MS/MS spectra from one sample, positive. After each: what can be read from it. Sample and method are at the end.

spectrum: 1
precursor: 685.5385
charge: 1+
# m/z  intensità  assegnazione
57.0704  26  C4H9+
67.0547  14  C5H7+
69.0703  9  C5H9+
71.0859  22  C5H11+
81.0701  25  C6H9+
83.0494  10  C5H7O+
83.0858  7  C6H11+
85.1014  12  C6H13+
93.0700  9  C7H9+
95.0857  26  C7H11+
107.0493  24  C7H7O+
109.1014  10  C8H13+
149.0600  20  C9H9O2+
155.1432  11  C10H19O+
163.1119  12  C11H15O+
205.1227  7  C13H17O2+
219.1747  26  C15H23O+
279.1231  100  C15H19O5+
280.1268  7
335.1857  13  C19H27O5+
383.3153  10  C23H43O4+
445.1863  19
Tentative composition C41H74NaO6+. RT 403 s.

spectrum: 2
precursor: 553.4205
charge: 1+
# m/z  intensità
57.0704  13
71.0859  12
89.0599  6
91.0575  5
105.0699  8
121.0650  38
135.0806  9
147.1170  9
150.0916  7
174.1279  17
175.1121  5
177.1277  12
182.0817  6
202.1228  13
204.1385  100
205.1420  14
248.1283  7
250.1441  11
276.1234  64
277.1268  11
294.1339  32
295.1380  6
Small ions: 174.1279 C12H16N+, 150.0916 C9H12NO+, 147.1170 C11H15+, 135.0806 C9H11O+, 121.0650 C8H9O+, 105.0699 C8H9+, 89.0599 C4H9O2+, 71.0859 C5H11+. Tentative formulas, best first: C31H57N2O6+ (score 0.13, explains 83%). RT 404 s.

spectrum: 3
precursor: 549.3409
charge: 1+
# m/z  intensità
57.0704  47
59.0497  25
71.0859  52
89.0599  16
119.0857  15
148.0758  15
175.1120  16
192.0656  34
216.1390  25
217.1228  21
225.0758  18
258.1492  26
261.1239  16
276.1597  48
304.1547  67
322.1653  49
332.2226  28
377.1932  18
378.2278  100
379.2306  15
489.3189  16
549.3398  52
Tentative composition C29H50NaO8+. This scan alone may not settle the call. RT 405 s.

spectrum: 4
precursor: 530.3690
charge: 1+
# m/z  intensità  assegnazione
133.0649  7  C9H9O+
135.0806  12  C9H11O+
153.0548  15  C8H9O3+
161.0600  27  C10H9O2+
163.0756  61  C10H11O2+
179.0705  18  C10H11O3+
181.0497  100  C9H9O4+
181.0860  15  C10H13O3+
182.0531  10
189.0548  6  C11H9O3+
191.0704  10  C11H11O3+
193.0497  6  C10H9O4+
207.0654  47  C11H11O4+
209.0811  46  C11H13O4+
211.0603  9  C10H11O5+
213.0760  8  C10H13O5+
225.0761  20  C11H13O5+
235.0604  31  C12H11O5+
253.0710  87  C12H13O6+
254.0743  11
263.1281  15  C15H19O4+
309.1336  21
Ion C28H52NO8+, likely [M+NH4]+ of C28H48O8; structure open. Confidence 0.87. RT 406 s.

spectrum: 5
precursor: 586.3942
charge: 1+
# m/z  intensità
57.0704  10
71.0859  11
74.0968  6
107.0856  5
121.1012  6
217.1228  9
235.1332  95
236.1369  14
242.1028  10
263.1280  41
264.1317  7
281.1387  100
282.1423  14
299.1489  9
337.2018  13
Small ions: 121.1012 C9H13+, 107.0856 C8H11+, 74.0968 C4H12N+, 71.0859 C5H11+, 57.0704 C4H9+. RT 406 s.

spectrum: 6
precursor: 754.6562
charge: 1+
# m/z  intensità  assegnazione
55.0548  17  C4H7+
57.0704  82  C4H9+
67.0547  45  C5H7+
69.0703  30  C5H9+
71.0859  61  C5H11+
79.0545  13  C6H7+
81.0702  78  C6H9+
83.0858  34  C6H11+
85.1014  39  C6H13+
93.0701  10  C7H9+
95.0856  100  C7H11+
97.1013  24  C7H13+
109.1013  56  C8H13+
121.1014  15  C9H13+
123.1169  19  C9H15+
135.1169  15  C10H15+
146.9819  20
155.1432  11  C10H19O+
411.3474  24  C25H47O4+
439.3785  41  C27H51O4+
440.3812  11
467.4102  15  C29H55O4+
Tentative composition C45H88NO7+. RT 407 s.

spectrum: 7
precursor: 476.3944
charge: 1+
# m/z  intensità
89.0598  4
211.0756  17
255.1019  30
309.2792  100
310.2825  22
Ion formula C26H54NO6+; adduct and structure open. Much of the strong signal is not assigned to this ion. RT 407 s.

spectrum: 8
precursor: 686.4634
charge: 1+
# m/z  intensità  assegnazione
57.0704  7  C4H9+
71.0860  5  C5H11+
81.0702  7  C6H9+
83.0494  13  C5H7O+
95.0856  6  C7H11+
107.0493  27  C7H7O+
149.0600  24  C9H9O2+
163.1119  14  C11H15O+
205.1225  6  C13H17O2+
219.1747  28  C15H23O+
279.1231  100  C15H19O5+
280.1265  15
335.1856  14  C19H27O5+
337.2018  4  C19H29O5+
445.1863  18  C24H29O8+
446.1900  5
Ion C40H64NO8+, likely [M+NH4]+ of C40H60O8; structure open. Confidence 0.84. RT 408 s.
Candidates for C40H60O8 [M+NH4]+, with the chance of each: 0.14 CC(C)(C)c1cc(CCC(=O)OCC2(COC(=O)CCc3cc(C(C)(C)C)c(O)c(C(C)(C)C)c3)COCOC2)cc(C(C)(C)C)c1O (in silico); 0.05 CC(COC=O)(COC(=O)CCc1cc(C(C)(C)C)c(O)c(C(C)(C)C)c1)COC(=O)CCc1cc(C(C)(C)C)c(O)c(C(C)(C)C)c1; 0.81 other

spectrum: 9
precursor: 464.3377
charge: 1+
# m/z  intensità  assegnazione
57.0705  52  C4H9+
67.0547  15  C5H7+
69.0703  14  C5H9+
71.0859  44  C5H11+
81.0701  14  C6H9+
95.0857  15  C7H11+
109.1014  15  C8H13+
121.1014  14  C9H13+
135.1171  18  C10H15+
149.0964  84  C10H13O+
163.1120  18  C11H15O+
173.0966  11  C12H13O+
190.1229  57  C12H16NO+
191.1069  100  C12H15O2+
232.1335  56  C14H18NO2+
233.1371  14
250.1441  98  C14H20NO3+
251.1469  16
278.1388  24  C15H20NO4+
306.2067  50  C18H28NO3+
307.2102  13
464.3380  50  C27H46NO5+ (precursor)
Tentative composition C27H46NO5+. Confidence 0.81. RT 409 s.

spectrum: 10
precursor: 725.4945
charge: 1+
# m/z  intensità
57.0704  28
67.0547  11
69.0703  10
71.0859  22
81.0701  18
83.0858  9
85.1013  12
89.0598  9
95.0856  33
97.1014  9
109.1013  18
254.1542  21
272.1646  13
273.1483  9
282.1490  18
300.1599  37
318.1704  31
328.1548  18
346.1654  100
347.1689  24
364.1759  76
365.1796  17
Small ions: 109.1013 C8H13+, 97.1014 C7H13+, 95.0856 C7H11+, 89.0598 C4H9O2+, 85.1013 C6H13+, 83.0858 C6H11+, 81.0701 C6H9+, 71.0859 C5H11+, 69.0703 C5H9+, 67.0547 C5H7+. RT 409 s.

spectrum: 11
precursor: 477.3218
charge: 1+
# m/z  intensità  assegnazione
181.1015  10  C14H13+
183.1172  9  C14H15+
199.1120  5  C14H15O+
209.0964  5  C15H13O+
211.0756  50  C14H11O2+
212.0790  6
227.1071  10  C15H15O2+
245.1175  4  C15H17O3+
255.1019  100  C16H15O3+
256.1053  19
309.2792  33  C20H37O2+
310.2827  12
Tentative composition C28H45O6+. Confidence 0.54. RT 410 s.

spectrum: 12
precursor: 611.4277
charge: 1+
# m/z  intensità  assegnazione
136.0760  17  C8H10NO+
153.0550  12  C8H9O3+
169.0497  10  C8H9O4+
181.0498  100  C9H9O4+
182.0531  9
215.1070  9  C14H15O2+
216.1388  10  C14H18NO+
218.1547  9  C14H20NO+
242.1179  44  C15H16NO2+
244.1336  98  C15H18NO2+
245.1370  15
246.1493  26  C15H20NO2+
260.1286  8  C15H18NO3+
272.1287  11  C16H18NO3+
288.1234  31  C16H18NO4+
290.1392  40  C16H20NO4+
306.1340  11  C16H20NO5+
316.1184  20  C17H18NO5+
334.1289  59  C17H20NO6+
335.1325  9
336.1447  30  C17H22NO6+
390.1913  17
Tentative composition C33H59N2O8+. Another ion of the same compound would help confirm this. Confidence 0.56. RT 411 s.

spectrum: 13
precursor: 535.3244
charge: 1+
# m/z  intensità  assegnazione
57.0704  7  C4H9+
67.0977  3
71.0859  6  C5H11+
81.0703  4  C6H9+
89.0599  7
91.8903  4
95.0856  3  C7H11+
121.0650  5  C8H9O+
123.0803  4  C8H11O+
149.0447  5  C5H9O5+
173.1330  4  C13H17+
174.1280  3
204.1384  8
210.8658  3
213.0761  12  C10H13O5+
214.0791  8
215.0821  5
223.1452  4
231.0162  3
335.9383  3
479.2601  4
535.3245  100  C28H48NaO8+ (precursor)
Ion C28H48NaO8+, likely [M+Na]+ of C28H48O8; structure open. Another ion of the same compound would help confirm this. Confidence 0.82. RT 411 s.

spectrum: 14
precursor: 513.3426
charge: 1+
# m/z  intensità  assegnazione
133.0649  10  C9H9O+
135.0807  16  C9H11O+
153.0549  16  C8H9O3+
161.0600  35  C10H9O2+
163.0756  63  C10H11O2+
164.0790  7
179.0704  24  C10H11O3+
181.0498  100  C9H9O4+
181.0860  17  C10H13O3+
182.0530  8
189.0548  9  C11H9O3+
191.0704  10  C11H11O3+
207.0655  48  C11H11O4+
209.0811  47  C11H13O4+
210.0845  6
225.0761  20  C11H13O5+
235.0604  30  C12H11O5+
253.0710  81  C12H13O6+
254.0746  11
263.1281  16  C15H19O4+
281.1384  8  C15H21O5+
309.1337  11
Ion C28H49O8+, likely [M+H]+ of C28H48O8; structure open. Confidence 0.85. RT 412 s.

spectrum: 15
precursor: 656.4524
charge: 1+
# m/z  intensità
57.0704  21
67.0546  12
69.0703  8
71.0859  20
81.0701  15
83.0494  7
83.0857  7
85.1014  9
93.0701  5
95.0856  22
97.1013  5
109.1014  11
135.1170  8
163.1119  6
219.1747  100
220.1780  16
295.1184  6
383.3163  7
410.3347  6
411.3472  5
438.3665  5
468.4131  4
Small ions: 163.1119 C11H15O+, 135.1170 C10H15+, 109.1014 C8H13+, 95.0856 C7H11+, 93.0701 C7H9+, 85.1014 C6H13+, 83.0857 C6H11+, 83.0494 C5H7O+, 81.0701 C6H9+, 71.0859 C5H11+, 69.0703 C5H9+, 67.0546 C5H7+, 57.0704 C4H9+. RT 412 s.

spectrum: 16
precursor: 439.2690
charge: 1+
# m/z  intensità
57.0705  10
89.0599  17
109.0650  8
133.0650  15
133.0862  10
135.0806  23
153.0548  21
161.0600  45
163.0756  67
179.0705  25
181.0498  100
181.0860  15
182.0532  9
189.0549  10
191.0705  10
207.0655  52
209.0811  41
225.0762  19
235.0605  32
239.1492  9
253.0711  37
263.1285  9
Tentative formulas, best first: C24H39O7+ (score 0.53, explains 94%). Top candidate: [M+H]+ of C24H38O7. Assuming C24H39O7+: assigned ions: 263.1285 C15H19O4+, 253.0711 C12H13O6+, 239.1492 C10H23O6+, 235.0605 C12H11O5+, 225.0762 C11H13O5+, 209.0811 C11H13O4+, 207.0655 C11H11O4+, 191.0705 C11H11O3+, 189.0549 C11H9O3+, 181.0860 C10H13O3+, 181.0498 C9H9O4+, 179.0705 C10H11O3+, 163.0756 C10H11O2+, 161.0600 C10H9O2+, 153.0548 C8H9O3+, 135.0806 C9H11O+, 133.0650 C9H9O+, 109.0650 C7H9O+, 57.0705 C4H9+. RT 412 s.

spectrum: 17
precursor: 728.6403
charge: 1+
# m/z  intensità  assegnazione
55.0548  20  C4H7+
57.0704  77  C4H9+
67.0547  34  C5H7+
69.0703  27  C5H9+
71.0859  74  C5H11+
81.0702  64  C6H9+
83.0858  32  C6H11+
85.1015  35  C6H13+
95.0857  100  C7H11+
97.1014  22  C7H13+
109.1014  50  C8H13+
121.1015  19  C9H13+
123.1169  16  C9H15+
135.1171  13  C10H15+
257.2114  19  C15H29O3+
259.1697  48  C17H23O2+
284.1288  14
285.2426  16  C17H33O3+
339.2897  21  C21H39O3+
439.3790  43  C27H51O4+
467.4107  20  C29H55O4+
495.4413  17  C31H59O4+
Tentative composition C43H86NO7+. Another ion of the same compound would help confirm this. Confidence 0.64. RT 412 s.

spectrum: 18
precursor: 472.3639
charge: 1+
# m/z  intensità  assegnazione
57.0705  7  C4H9+
71.0859  8  C5H11+
95.0858  6  C7H11+
121.0650  7  C8H9O+
123.0807  9  C8H11O+
139.0756  24  C8H11O2+
167.0706  18  C9H11O3+
169.0861  4  C9H13O3+
185.0811  12  C9H13O4+
195.0657  7  C10H11O4+
213.0760  100  C10H13O5+
214.0793  11
401.2243  8
Ion C26H50NO6+, likely [M+NH4]+ of C26H46O6; structure open. This scan alone may not settle the call. Confidence 0.87. RT 413 s.

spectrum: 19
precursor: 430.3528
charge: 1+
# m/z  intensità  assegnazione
57.0704  10  C4H9+
69.0703  5  C5H9+
71.0859  13  C5H11+
81.0702  6  C6H9+
95.0856  7  C7H11+
97.0650  4  C6H9O+
107.0856  6  C8H11+
109.1012  5  C8H13+
115.0392  10  C5H7O3+
119.0858  21  C9H11+
125.0598  22  C7H9O2+
135.0805  10  C9H11O+
135.1168  4  C10H15+
153.0548  100  C8H9O3+
154.0580  6
169.0497  14  C8H9O4+
171.0654  33  C8H11O4+
309.2796  5  C20H37O2+
Tentative composition C24H48NO5+. Another ion of the same compound would help confirm this. Confidence 0.51. RT 415 s.

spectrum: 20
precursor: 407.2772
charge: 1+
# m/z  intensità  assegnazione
57.0704  10  C4H9+
71.0857  5  C5H11+
81.0701  12  C6H9+
83.0857  4  C6H11+
85.1014  4  C6H13+
87.0441  8  C4H7O2+
89.0599  55
93.0701  4  C7H9+
95.0857  13  C7H11+
107.0704  4  C4H11O3+
107.0856  6  C8H11+
109.1014  9  C8H13+
121.1012  6  C9H13+
123.1169  7  C9H15+
133.0862  33
151.0968  7  C6H15O4+
177.1127  6
183.0268  20  C6H8NaO5+
195.1229  75  C8H19O5+
295.1521  60  C14H24NaO5+
296.1555  8
407.2773  100  C22H40NaO5+ (precursor)
Ion C22H40NaO5+, likely [M+Na]+ of C22H40O5; structure open. Likely class: Fatty Acyls. Another ion of the same compound would help confirm this. Confidence 0.87. RT 415 s.

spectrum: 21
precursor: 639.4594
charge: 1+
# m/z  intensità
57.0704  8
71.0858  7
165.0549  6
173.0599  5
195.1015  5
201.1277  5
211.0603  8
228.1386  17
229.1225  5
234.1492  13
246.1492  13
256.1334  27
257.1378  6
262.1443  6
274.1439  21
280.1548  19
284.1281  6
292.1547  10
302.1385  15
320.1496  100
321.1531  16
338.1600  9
Small ions: 71.0858 C5H11+, 57.0704 C4H9+. Tentative formulas, best first: C35H63N2O8+ (score 0.45, explains 91%). RT 416 s.

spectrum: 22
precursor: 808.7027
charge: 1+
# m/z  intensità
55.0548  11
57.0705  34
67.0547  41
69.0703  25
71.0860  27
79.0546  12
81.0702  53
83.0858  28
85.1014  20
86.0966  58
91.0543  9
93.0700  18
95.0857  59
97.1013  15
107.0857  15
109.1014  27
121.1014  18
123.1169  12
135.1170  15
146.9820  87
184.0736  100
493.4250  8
Small ions: 135.1170 C10H15+, 123.1169 C9H15+, 121.1014 C9H13+, 109.1014 C8H13+, 107.0857 C8H11+, 97.1013 C7H13+, 95.0857 C7H11+, 93.0700 C7H9+, 91.0543 C7H7+, 86.0966 C5H12N+, 85.1014 C6H13+, 83.0858 C6H11+, 81.0702 C6H9+, 79.0546 C6H7+, 71.0860 C5H11+, 69.0703 C5H9+, 67.0547 C5H7+, 55.0548 C4H7+. RT 416 s.

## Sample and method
Source: Mus musculus
MS platform: Q Exactive
Method: C18 positive mode DDA Q Exactive
Title: Maternal Infant Mouse Antibiotics
Repository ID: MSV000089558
